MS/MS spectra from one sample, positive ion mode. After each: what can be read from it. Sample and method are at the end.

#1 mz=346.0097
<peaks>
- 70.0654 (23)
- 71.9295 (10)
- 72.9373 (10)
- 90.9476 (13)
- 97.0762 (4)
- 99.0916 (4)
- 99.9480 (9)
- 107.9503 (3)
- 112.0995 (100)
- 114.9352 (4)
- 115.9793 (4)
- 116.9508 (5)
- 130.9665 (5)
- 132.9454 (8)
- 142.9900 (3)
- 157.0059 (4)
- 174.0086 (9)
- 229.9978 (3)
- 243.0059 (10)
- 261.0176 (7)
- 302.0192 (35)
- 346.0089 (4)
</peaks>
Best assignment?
Likely iron adduct ion: FeC10H14N2O8+. RT = 246 s

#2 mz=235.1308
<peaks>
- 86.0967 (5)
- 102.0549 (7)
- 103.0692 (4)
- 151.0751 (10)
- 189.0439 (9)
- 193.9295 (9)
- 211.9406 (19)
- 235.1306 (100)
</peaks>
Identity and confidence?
Small ions: 102.0549 C4H8NO2+, 86.0967 C5H12N+. Often a marker: 86.0967 (leucine or isoleucine immonium); isomers are possible. RT = 247 s

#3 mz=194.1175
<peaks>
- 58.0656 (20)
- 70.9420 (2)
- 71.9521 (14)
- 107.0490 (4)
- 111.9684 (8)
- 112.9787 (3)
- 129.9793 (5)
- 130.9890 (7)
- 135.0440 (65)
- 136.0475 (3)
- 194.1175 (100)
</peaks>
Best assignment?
Likely formula C11H16NO2 ([M]+, ion C11H16NO2+). RT = 255 s.
Chance of each structure for C11H16NO2 [M]+: (4-carboxyphenyl)methyl-trimethylazanium, C[N+](C)(C)Cc1ccc(C(=O)O)cc1: 48%; (3-carboxyphenyl)methyl-trimethylazanium, C[N+](C)(C)Cc1cccc(C(=O)O)c1: 3%; not listed: 49%
Annotated peaks: 58.0656 = C3H8N+; 107.0490 = C7H7O+ loss of C4H9NO; 135.0440 = C8H7O2+ loss of C3H9N; 194.1175 = C11H16NO2+ (precursor)

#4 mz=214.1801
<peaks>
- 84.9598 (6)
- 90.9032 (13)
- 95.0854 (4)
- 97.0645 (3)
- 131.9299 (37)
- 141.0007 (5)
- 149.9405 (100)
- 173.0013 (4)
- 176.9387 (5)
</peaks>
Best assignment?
Best ion formula, uncertain: C12H24NO2+. This spectrum alone may not be enough to confirm it. Much of the strong signal is not assigned to this ion. RT = 253 s

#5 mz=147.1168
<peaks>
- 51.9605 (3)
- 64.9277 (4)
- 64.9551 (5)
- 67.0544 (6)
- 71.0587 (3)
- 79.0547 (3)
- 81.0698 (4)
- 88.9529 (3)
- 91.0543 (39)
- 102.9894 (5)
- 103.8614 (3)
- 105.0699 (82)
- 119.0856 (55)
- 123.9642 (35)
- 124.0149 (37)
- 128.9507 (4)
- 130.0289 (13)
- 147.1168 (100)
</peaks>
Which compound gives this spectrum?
Best ion formula, uncertain: C11H15+. This scan alone may not settle the call. RT = 254 s.
Annotated peaks: 67.0544 = C5H7+ loss of C6H8; 81.0698 = C6H9+ loss of C5H6; 91.0543 = C7H7+ loss of C4H8; 105.0699 = C8H9+ loss of C3H6; 119.0856 = C9H11+ loss of C2H4; 147.1168 = C11H15+ (precursor)

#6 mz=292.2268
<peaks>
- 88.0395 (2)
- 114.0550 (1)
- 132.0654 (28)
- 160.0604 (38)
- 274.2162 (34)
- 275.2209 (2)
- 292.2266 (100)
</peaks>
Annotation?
Best ion formula, uncertain: C18H30NO2+. RT = 253 s

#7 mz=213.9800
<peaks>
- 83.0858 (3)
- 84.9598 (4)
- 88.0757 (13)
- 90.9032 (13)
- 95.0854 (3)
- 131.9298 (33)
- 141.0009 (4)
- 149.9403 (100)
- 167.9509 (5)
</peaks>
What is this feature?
Reads as inorganic or metal-containing ion. RT = 251 s

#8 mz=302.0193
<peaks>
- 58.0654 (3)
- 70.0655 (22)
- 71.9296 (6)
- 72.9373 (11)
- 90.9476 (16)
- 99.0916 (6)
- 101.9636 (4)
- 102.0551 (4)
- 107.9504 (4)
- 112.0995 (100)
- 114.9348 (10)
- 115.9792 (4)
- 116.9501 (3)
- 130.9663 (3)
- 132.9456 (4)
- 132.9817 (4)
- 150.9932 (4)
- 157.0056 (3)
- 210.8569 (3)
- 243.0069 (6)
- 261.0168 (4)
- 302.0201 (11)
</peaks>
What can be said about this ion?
Small ions: 99.0916 C5H11N2+, 70.0655 C4H8N+. Often a marker: 70.0655 (proline immonium); isomers are possible. RT = 247 s

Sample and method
Species: Rattus norvegicus
MS platform: Q Exactive
Preparation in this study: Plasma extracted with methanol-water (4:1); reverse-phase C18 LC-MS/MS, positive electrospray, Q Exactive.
Material: blood plasma
Time: day 60
Latitude and longitude as deposited: 40.10 N, 102.50 W
Extract: methanol-water (4:1)
Method: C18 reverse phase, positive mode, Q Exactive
Treatment: prebiotic diet
Strain: Sprague-Dawley
Light cycle: circadian disruption
Title: ONR Primary - Rat - plasma
